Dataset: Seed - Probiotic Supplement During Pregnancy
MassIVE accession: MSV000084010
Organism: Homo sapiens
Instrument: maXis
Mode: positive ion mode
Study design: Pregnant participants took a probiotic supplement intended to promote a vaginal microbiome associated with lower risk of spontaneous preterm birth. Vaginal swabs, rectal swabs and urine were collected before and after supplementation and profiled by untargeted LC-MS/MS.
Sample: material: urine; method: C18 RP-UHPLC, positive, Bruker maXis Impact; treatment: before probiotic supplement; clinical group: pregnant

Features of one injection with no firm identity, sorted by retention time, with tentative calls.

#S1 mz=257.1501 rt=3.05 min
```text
83.0604 : 87 (C4H7N2+),
83.0856 : 58 (C6H11+),
84.0446 : 613 (C4H6NO+),
85.0288 : 57 (C4H5O2+),
101.0714 : 43 (C4H9N2O+),
107.0501 : 72 (C7H7O+),
111.0825 : 101 (C7H11O+),
123.0453 : 70 (C7H7O2+),
128.1063 : 81 (C7H14NO+),
129.0662 : 91 (C5H9N2O2+),
130.0507 : 999 (C5H8NO3+),
131.0537 : 66,
147.0754 : 109 (C5H11N2O3+),
197.0513 : 48
```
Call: C12H21N2O4+; most likely C12H20N2O4 as [M+H]+. No structure assigned. Class: Carboxylic acids and derivatives. Confidence 0.71.
Possible structures for C12H20N2O4 [M+H]+ (probability): N(2)-[(2E)-3-methylhex-2-enoyl]-glutamine, CCCC(C)=CC(=O)NC(CCC(N)=O)C(=O)O 0.17 | 5-amino-2-(hept-2-enoylamino)-5-oxopentanoic acid, CCCCC=CC(=O)NC(CCC(N)=O)C(=O)O (in silico) 0.06 | none of these 0.77

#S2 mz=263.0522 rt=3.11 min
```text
76.0218 : 351 (C2H6NS+),
84.0451 : 565 (C4H6NO+),
86.9901 : 52 (C3H3OS+),
88.0407 : 136 (C3H6NO2+),
91.0529 : 48 (C7H7+),
100.0235 : 102 (C4H6NS+),
105.0013 : 237 (C3H5O2S+),
118.0318 : 63 (C4H8NOS+),
122.0273 : 999 (C3H8NO2S+),
123.0298 : 57,
130.0504 : 549 (C5H8NO3+),
134.0105 : 85 (C4H8NS2+),
146.0270 : 85 (C5H8NO2S+),
163.9830 : 78 (C4H6NO2S2+)
```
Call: [M+H]+ of C9H14N2O3S2, probably N-Acetyl-S-(N-allylthiocarbamoyl)-cysteine, C=CCNC(=S)SCC(NC(C)=O)C(=O)O. Class: Carboxylic acids and derivatives. Confidence 0.72.
Possible structures for C9H14N2O3S2 [M+H]+ (probability): N-Acetyl-S-(N-allylthiocarbamoyl)-cysteine, C=CCNC(=S)SCC(NC(C)=O)C(=O)O 0.72 | none of these 0.28

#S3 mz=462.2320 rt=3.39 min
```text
85.0286 : 636 (C4H5O2+),
130.0496 : 82 (C5H8NO3+),
144.1024 : 92 (C7H14NO2+),
156.0759 : 93,
180.1023 : 187 (C10H14NO2+),
227.1279 : 406 (C12H19O4+),
228.1278 : 94,
271.2037 : 120,
286.2013 : 961 (C15H28NO4+),
287.2051 : 221,
289.2181 : 99 (C19H29O2+),
446.3259 : 249,
447.3294 : 85,
462.2309 : 999 (precursor)
```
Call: Best ion formula, uncertain: C21H36NO10+. Confidence 0.76.

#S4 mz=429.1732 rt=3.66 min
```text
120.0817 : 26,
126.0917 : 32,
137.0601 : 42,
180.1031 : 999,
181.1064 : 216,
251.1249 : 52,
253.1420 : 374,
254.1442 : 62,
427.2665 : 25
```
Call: Ion formula C18H30NaO10+; adduct and structure open. A better scan would help confirm this. Some main peaks are unassigned, so the spectrum may be mixed.

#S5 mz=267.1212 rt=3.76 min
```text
95.0866 : 39,
123.0815 : 106 (C8H11O+),
151.0762 : 999 (C9H11O2+),
152.0787 : 109,
170.0600 : 42,
175.0756 : 26,
203.1045 : 23
```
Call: Best ion formula, uncertain: C14H19O5+. A better scan would help confirm this. Confidence 0.63.

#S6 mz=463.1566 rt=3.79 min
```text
131.0871 : 70 (C10H11+),
159.1189 : 64 (C12H15+),
180.0999 : 75,
199.0227 : 60,
199.1129 : 66 (C14H15O+),
251.1437 : 98,
285.1087 : 78 (C15H18NaO4+),
287.1255 : 999 (C15H20NaO4+),
287.1677 : 106 (C18H23O3+),
288.1278 : 267,
288.2147 : 90,
289.1781 : 122,
461.1415 : 70,
463.1578 : 597 (precursor)
```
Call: C21H28NaO10+; most likely C21H28O10 as [M+Na]+. No structure assigned. A better scan would help confirm this. Confidence 0.89.
Possible structures for C21H28O10 [M+Na]+ (probability): gamma-CEHC glucuronide, Cc1c(OC2OC(C(=O)O)C(O)C(O)C2O)cc2c(c1C)OC(C)(CCC(=O)O)CC2 0.36 | none of these 0.64

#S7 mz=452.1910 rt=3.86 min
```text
86.0969 : 173 (C5H12N+),
112.0768 : 76 (C6H10NO+),
123.0452 : 25,
131.0504 : 41 (C9H7O+),
149.0610 : 106 (C9H9O2+),
154.1238 : 22,
276.1604 : 999 (C16H22NO3+),
277.1641 : 196,
278.1739 : 81
```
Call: C22H30NO9+; most likely C22H29NO9 as [M+H]+. No structure assigned. Class: Organooxygen compounds. Confidence 0.73.

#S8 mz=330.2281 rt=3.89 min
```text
67.0548 : 98 (C5H7+),
81.0704 : 25,
83.0865 : 33,
85.0284 : 67 (C4H5O2+),
105.0717 : 23,
109.1019 : 999 (C8H13+),
110.1050 : 103,
127.1124 : 310 (C8H15O+),
144.1030 : 126 (C7H14NO2+),
145.0499 : 25,
157.1033 : 26,
171.1176 : 43 (C13H15+),
271.1535 : 36,
330.2275 : 355 (precursor)
```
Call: C17H32NO5+; most likely C17H31NO5 as [M+H]+. No structure assigned. Confidence 0.87.

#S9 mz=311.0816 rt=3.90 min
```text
85.0289 : 70 (C4H5O2+),
92.0498 : 167 (C6H6N+),
108.0451 : 385 (C6H6NO+),
154.0622 : 110 (C6H8N3O2+),
155.0698 : 74,
156.0124 : 416 (C6H6NO2S+),
156.0779 : 999 (C6H10N3O2+),
157.0805 : 66,
167.1078 : 64 (C10H15O2+),
173.0595 : 89,
218.0238 : 100 (C6H8N3O4S+),
230.0805 : 52,
245.1041 : 140 (C12H13N4O2+),
311.0814 : 195 (precursor)
```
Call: [M+H]+ of C12H14N4O4S, probably Sulfadimethoxine, COc1cc(NS(=O)(=O)c2ccc(N)cc2)nc(OC)n1. Class: Benzene and substituted derivatives. Confidence 0.79.
Possible structures for C12H14N4O4S [M+H]+ (probability): Sulfadimethoxine, COc1cc(NS(=O)(=O)c2ccc(N)cc2)nc(OC)n1 0.79 | sulphamoprine, COc1cc(OC)nc(NS(=O)(=O)c2ccc(N)cc2)n1 0.09 | Sulfadoxine, COc1ncnc(NS(=O)(=O)c2ccc(N)cc2)c1OC 0.05 | none of these 0.07

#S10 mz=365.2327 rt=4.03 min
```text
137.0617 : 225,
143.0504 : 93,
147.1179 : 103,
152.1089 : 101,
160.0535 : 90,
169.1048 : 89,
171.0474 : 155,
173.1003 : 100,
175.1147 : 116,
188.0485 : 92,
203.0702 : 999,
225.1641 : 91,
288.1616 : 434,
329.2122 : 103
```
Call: Best ion formula, uncertain: C21H33O5+. Some main peaks are unassigned, so the spectrum may be mixed.

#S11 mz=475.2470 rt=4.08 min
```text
85.0289 : 540 (C4H5O2+),
122.0270 : 248 (C3H8NO2S+),
130.0880 : 149 (C6H12NO2+),
144.1040 : 172 (C7H14NO2+),
151.1131 : 278 (C10H15O+),
164.0385 : 177 (C5H10NO3S+),
169.1232 : 340 (C10H17O2+),
175.0394 : 184 (C10H7O3+),
181.0881 : 215 (C10H13O3+),
253.1449 : 999 (C14H21O4+),
256.1550 : 194 (C13H22NO4+),
297.1377 : 185,
303.1571 : 226 (C13H23N2O6+),
475.2485 : 859 (precursor)
```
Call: C22H39N2O7S+; most likely C22H38N2O7S as [M+H]+. No structure assigned. Confidence 0.76.
Possible structures for C22H38N2O7S [M+H]+ (probability): CCCCCC=CC(CC(=O)OC(CC(=O)[O-])C[N+](C)(C)C)SCC(NC(C)=O)C(=O)O (in silico) 0.17 | none of these 0.83

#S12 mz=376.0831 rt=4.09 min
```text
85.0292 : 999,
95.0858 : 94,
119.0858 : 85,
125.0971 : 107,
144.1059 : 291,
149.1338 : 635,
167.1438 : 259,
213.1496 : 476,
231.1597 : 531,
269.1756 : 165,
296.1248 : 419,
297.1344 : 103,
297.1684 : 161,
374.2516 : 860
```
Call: Ion formula C16H19NNaO6S+; adduct and structure open. Another ion of the same compound would help confirm this.

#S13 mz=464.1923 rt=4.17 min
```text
137.0602 : 134 (C8H9O2+),
141.0201 : 63 (C6H5O4+),
159.1180 : 149 (C12H15+),
203.0718 : 859 (C12H11O3+),
204.0752 : 78,
253.1965 : 521 (C19H25+),
254.1995 : 88,
271.2073 : 178 (C19H27O+),
285.1502 : 61 (C18H21O3+),
288.1605 : 999 (C17H22NO3+),
289.1637 : 267,
289.2196 : 58,
447.2365 : 183,
462.2835 : 92
```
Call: Best ion formula, uncertain: C23H30NO9+. A better scan would help confirm this. Confidence 0.78.

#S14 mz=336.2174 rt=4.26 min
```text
85.0292 : 999 (C4H5O2+),
91.0552 : 180 (C7H7+),
93.0721 : 96 (C7H9+),
105.0715 : 174 (C8H9+),
107.0864 : 59 (C8H11+),
119.0863 : 212 (C9H11+),
133.0670 : 70 (C9H9O+),
133.1025 : 159 (C10H13+),
144.1045 : 155 (C7H14NO2+),
147.1170 : 237 (C11H15+),
157.0498 : 144 (C7H9O4+),
175.1130 : 150 (C12H15O+),
277.1466 : 184 (C16H21O4+),
336.2191 : 280 (precursor)
```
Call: Tentatively the lipid CAR 12:4 (C19H29NO4, [M+H]+). Confidence 0.63.

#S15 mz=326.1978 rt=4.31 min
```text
69.0712 : 42 (C5H9+),
85.0293 : 383 (C4H5O2+),
131.0901 : 51,
144.1013 : 70 (C7H14NO2+),
165.0927 : 626 (C10H13O2+),
166.0955 : 109,
173.0961 : 43 (C12H13O+),
183.1028 : 999 (C10H15O3+),
267.1226 : 156 (C14H19O5+),
268.1234 : 42,
326.2007 : 91 (precursor)
```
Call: Best ion formula, uncertain: C17H28NO5+. Confidence 0.88.

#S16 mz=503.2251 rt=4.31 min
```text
141.0716 : 135 (C11H9+),
145.1040 : 62,
169.0669 : 312 (C12H9O+),
199.0251 : 221 (C8H7O6+),
199.0783 : 88 (C13H11O2+),
227.0712 : 466,
301.1414 : 69 (C16H22NaO4+),
325.1455 : 242 (C18H22NaO4+),
326.1743 : 80,
327.1625 : 231 (C20H23O4+),
327.1961 : 999 (C19H28NaO3+),
328.1957 : 277,
345.2058 : 105,
503.2245 : 659 (precursor)
```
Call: C25H36NaO9+; most likely C25H36O9 as [M+Na]+. No structure assigned. A better scan would help confirm this. Confidence 0.84.
Possible structures for C25H36O9 [M+Na]+ (probability): 11-Oxo-androsterone glucuronide, CC12CC(=O)C3C(CCC4CC(OC5OC(C(=O)O)C(O)C(O)C5O)CCC43C)C1CCC2=O 0.18 | none of these 0.82

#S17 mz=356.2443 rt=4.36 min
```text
79.0555 : 102 (C6H7+),
81.0715 : 66 (C6H9+),
85.0293 : 114 (C4H5O2+),
93.0707 : 329 (C7H9+),
95.0873 : 67 (C7H11+),
97.0653 : 113 (C6H9O+),
107.0865 : 373 (C8H11+),
109.1021 : 223 (C8H13+),
135.1176 : 999 (C10H15+),
136.1221 : 109,
144.1033 : 233 (C7H14NO2+),
153.1278 : 315 (C10H17O+),
213.0764 : 98 (C10H13O5+),
356.2444 : 778 (precursor)
```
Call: C19H34NO5+; most likely C19H33NO5 as [M+H]+. No structure assigned. Confidence 0.71.

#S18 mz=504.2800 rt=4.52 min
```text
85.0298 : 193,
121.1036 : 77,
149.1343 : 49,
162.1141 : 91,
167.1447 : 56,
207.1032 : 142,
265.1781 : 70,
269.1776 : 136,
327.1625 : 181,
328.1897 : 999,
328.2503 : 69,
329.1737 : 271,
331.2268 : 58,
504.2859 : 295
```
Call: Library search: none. No formula scored well. Small ions: 121.1036 C9H13+, 85.0298 C4H5O2+.

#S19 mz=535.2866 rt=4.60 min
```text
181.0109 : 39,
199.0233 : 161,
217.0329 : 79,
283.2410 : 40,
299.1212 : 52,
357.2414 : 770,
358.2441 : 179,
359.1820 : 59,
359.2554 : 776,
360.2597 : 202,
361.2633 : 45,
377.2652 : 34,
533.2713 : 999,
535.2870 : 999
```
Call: Best ion formula, uncertain: C27H42NaO9+. What was isolated is the M+2 isotope of that ion. Confidence 0.70.

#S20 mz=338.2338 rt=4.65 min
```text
79.0540 : 122 (C6H7+),
85.0290 : 999 (C4H5O2+),
91.0560 : 112 (C7H7+),
93.0710 : 272 (C7H9+),
105.0714 : 87 (C8H9+),
107.0867 : 178 (C8H11+),
133.1036 : 89 (C10H13+),
135.1179 : 473 (C10H15+),
144.1036 : 224 (C7H14NO2+),
149.1342 : 91 (C11H17+),
159.1170 : 97 (C12H15+),
177.1287 : 141 (C12H17O+),
219.1761 : 386 (C15H23O+),
338.2328 : 466 (precursor)
```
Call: C19H32NO4+; most likely C19H31NO4 as [M+H]+. No structure assigned. Confidence 0.77.

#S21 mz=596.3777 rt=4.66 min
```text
126.0556 : 352 (C6H8NO2+),
138.0564 : 822 (C7H8NO2+),
139.0618 : 67,
144.0680 : 154 (C6H10NO3+),
159.1192 : 84 (C12H15+),
168.0669 : 396 (C8H10NO3+),
186.0772 : 373 (C8H12NO4+),
204.0880 : 999 (C8H14NO5+),
205.0900 : 67,
355.2662 : 114 (C24H35O2+),
470.2697 : 46,
535.1851 : 116,
557.2634 : 52,
593.3289 : 149
```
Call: Tentatively CC(=O)NC1C(OC2CC3C4CCC(C(C)CCC(=O)O)C4(C)CCC3C3(C)CCC(O)CC23)OC(CO)C(O)C1O or a related isomer (C32H53NO9, [M+H]+). Class: Steroids and steroid derivatives. Confidence 0.52.
Possible structures for C32H53NO9 [M+H]+ (probability): CC(=O)NC1C(OC2CC3C4CCC(C(C)CCC(=O)O)C4(C)CCC3C3(C)CCC(O)CC23)OC(CO)C(O)C1O 0.11 | CC(=O)NC1C(OC2CCC3(C)C(C2)CC(O)C2C3CCC3(C)C(C(C)CCC(=O)O)CCC23)OC(CO)C(O)C1O 0.08 | CC(=O)NC1C(OC2CC3CC(O)CCC3(C)C3CCC4(C)C(C(C)CCC(=O)O)CCC4C23)OC(CO)C(O)C1O 0.05 | CC(=O)NC1C(OC2CCC3(C)C(CCC4C3CC(O)C3(C)C(C(C)CCC(=O)O)CCC43)C2)OC(CO)C(O)C1O 0.05 | CC(=O)NC1C(OC2CCC3(C)C(C2)C(O)CC2C4CCC(C(C)CCC(=O)O)C4(C)CCC23)OC(CO)C(O)C1O 0.04 | none of these 0.67

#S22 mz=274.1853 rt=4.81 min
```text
81.0706 : 609 (C6H9+),
93.0704 : 152 (C7H9+),
95.0863 : 999 (C7H11+),
105.0699 : 186 (C8H9+),
109.1018 : 145 (C8H13+),
119.0872 : 301 (C9H11+),
133.1019 : 224 (C10H13+),
135.1183 : 275 (C10H15+),
137.1335 : 589 (C10H17+),
147.1179 : 176 (C11H15+),
159.1187 : 188 (C12H15+),
161.1344 : 384 (C12H17+),
215.1790 : 150,
255.2128 : 214
```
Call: Best ion formula, uncertain: C14H28NO2S+. Confidence 0.71.

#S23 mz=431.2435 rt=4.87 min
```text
121.1021 : 67 (C9H13+),
133.1025 : 168 (C10H13+),
145.1024 : 483 (C11H13+),
146.1062 : 64,
147.1180 : 237 (C11H15+),
159.1184 : 236 (C12H15+),
161.1337 : 403 (C12H17+),
162.1376 : 74,
173.1333 : 84 (C13H17+),
193.1232 : 93 (C12H17O2+),
199.1495 : 78 (C15H19+),
255.2122 : 999 (C19H27+),
256.2159 : 211,
431.2439 : 90 (precursor)
```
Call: [M+H-2H2O]+ of C25H38O8; probably Androsterone glucuronide, CC12CCC3C(CCC4CC(OC5OC(C(=O)O)C(O)C(O)C5O)CCC43C)C1CCC2=O or a near isomer. Class: Steroids and steroid derivatives. Confidence 0.82.
Possible structures for C25H38O8 [M+H-2H2O]+ (probability): Androsterone glucuronide, CC12CCC3C(CCC4CC(OC5OC(C(=O)O)C(O)C(O)C5O)CCC43C)C1CCC2=O 0.82 | 5alpha-dihydrotestosterone 17-O-(beta-glucuronate), CC12CCC(=O)CC1CCC1C2CCC2(C)C(OC3OC(C(=O)O)C(O)C(O)C3O)CCC12 0.06 | none of these 0.12

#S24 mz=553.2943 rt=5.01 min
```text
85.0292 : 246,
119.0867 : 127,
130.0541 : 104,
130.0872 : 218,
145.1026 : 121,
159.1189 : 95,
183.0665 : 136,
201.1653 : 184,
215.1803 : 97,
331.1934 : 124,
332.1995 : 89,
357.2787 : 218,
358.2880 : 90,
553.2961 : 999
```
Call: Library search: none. No formula scored well.

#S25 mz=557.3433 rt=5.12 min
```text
95.0864 : 57 (C7H11+),
135.1174 : 82 (C10H15+),
141.0198 : 206 (C6H5O4+),
149.1341 : 98 (C11H17+),
159.0310 : 68 (C6H7O5+),
175.1503 : 129 (C13H19+),
189.1661 : 135 (C14H21+),
203.1813 : 119 (C15H23+),
215.1809 : 49 (C16H23+),
229.1969 : 50 (C17H25+),
285.2594 : 999 (C21H33+),
286.2627 : 236,
303.2708 : 54 (C21H35O+),
519.2925 : 50
```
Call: C28H49N2O9+; most likely C28H45NO9 as [M+NH4]+. No structure assigned. Class: Steroids and steroid derivatives. Confidence 0.76.
Possible structures for C28H45NO9 [M+NH4]+ (probability): CC(OC1OC(C(=O)O)C(O)C(O)C1O)C1CCC2C3CCC4CC(OC(N)=O)CCC4(C)C3CCC12C (in silico) 0.07 | CC(OC(N)=O)C1CCC2C3CCC4CC(OC5OC(C(=O)O)C(O)C(O)C5O)CCC4(C)C3CCC12C (in silico) 0.03 | none of these 0.90

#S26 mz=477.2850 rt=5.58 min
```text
107.0859 : 54 (C8H11+),
121.1019 : 47 (C9H13+),
135.1181 : 79 (C10H15+),
145.1024 : 45 (C11H13+),
147.1201 : 95,
161.1339 : 98 (C12H17+),
173.1339 : 100 (C13H17+),
187.1493 : 46 (C14H19+),
201.1652 : 100 (C15H21+),
257.2276 : 62 (C19H29+),
283.2443 : 999 (C21H31+),
284.2481 : 229,
301.2541 : 582 (C21H33O+),
302.2576 : 111
```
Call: Best ion formula, uncertain: C27H41O7+. Class: Steroids and steroid derivatives. Confidence 0.72.

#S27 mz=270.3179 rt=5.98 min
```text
158.1931 : 35 (C10H24N+),
184.2043 : 72,
186.2232 : 512 (C12H28N+),
187.2322 : 41,
270.3174 : 999 (precursor)
```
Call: Ion formula C18H40N+; adduct and structure open. Class: Organonitrogen compounds. A better scan would help confirm this. Confidence 0.96.

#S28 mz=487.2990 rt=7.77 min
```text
263.0500 : 374,
264.0532 : 41,
319.0557 : 22,
319.1113 : 605 (C17H20O4P+),
320.1163 : 133,
321.1140 : 29,
337.1194 : 31,
375.1742 : 999 (C21H28O4P+),
376.1776 : 278,
377.1778 : 38,
431.2354 : 129 (C25H36O4P+)
```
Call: [M+H]+ of C29H43O4P; best candidate, uncertain: CC(C)(C)c1cc2c(c(C(C)(C)C)c1)OP(=O)(O)Oc1c(cc(C(C)(C)C)cc1C(C)(C)C)C2. Class: Organic phosphoric acids and derivatives. Confidence 0.58.
Possible structures for C29H43O4P [M+H]+ (probability): CC(C)(C)c1cc2c(c(C(C)(C)C)c1)OP(=O)(O)Oc1c(cc(C(C)(C)C)cc1C(C)(C)C)C2 0.58 | none of these 0.42

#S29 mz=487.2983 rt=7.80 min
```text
263.0492 : 430,
264.0504 : 56,
319.1113 : 737 (C17H20O4P+),
320.1163 : 116,
375.1742 : 999 (C21H28O4P+),
376.1777 : 228,
377.1806 : 51,
431.2355 : 99 (C25H36O4P+),
432.2405 : 38
```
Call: [M+H]+ of C29H43O4P; best candidate, uncertain: CC(C)(C)c1cc2c(c(C(C)(C)C)c1)OP(=O)(O)Oc1c(cc(C(C)(C)C)cc1C(C)(C)C)C2. Class: Organic phosphoric acids and derivatives. Confidence 0.58.
Possible structures for C29H43O4P [M+H]+ (probability): CC(C)(C)c1cc2c(c(C(C)(C)C)c1)OP(=O)(O)Oc1c(cc(C(C)(C)C)cc1C(C)(C)C)C2 0.58 | none of these 0.42
